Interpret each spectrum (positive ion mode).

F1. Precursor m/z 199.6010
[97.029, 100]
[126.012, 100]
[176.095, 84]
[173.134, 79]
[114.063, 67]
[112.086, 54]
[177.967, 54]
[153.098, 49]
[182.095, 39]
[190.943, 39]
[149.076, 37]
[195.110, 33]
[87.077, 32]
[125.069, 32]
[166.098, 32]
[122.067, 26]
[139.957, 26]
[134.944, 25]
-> Not annotated. Retention 41 s.

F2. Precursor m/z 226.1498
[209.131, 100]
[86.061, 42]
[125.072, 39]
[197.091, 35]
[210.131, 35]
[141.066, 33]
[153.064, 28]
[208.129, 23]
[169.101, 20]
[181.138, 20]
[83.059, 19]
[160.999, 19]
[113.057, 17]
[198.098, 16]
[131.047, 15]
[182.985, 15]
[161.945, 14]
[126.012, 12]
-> Unassigned. Retention 42 s.

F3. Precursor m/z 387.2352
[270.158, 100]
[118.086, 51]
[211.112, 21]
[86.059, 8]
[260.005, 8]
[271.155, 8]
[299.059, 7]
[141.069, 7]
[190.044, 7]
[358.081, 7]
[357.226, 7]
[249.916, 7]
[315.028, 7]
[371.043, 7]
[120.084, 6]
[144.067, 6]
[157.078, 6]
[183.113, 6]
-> Fragments with one fitting formula: 141.069 C11H9+, 118.086 C5H12NO2+, 86.059 C4H8NO+. Retention 43 s.

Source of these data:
Organism or sample type: Homo sapiens
Mass spectrometer: maXis
Study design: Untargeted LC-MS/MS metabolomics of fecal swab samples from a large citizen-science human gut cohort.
Clinical group: unhealthy (not otherwise specified)
Extract: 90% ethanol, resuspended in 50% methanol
Material: feces
Title: AmericanGut3K dataset
Keywords: Fecal
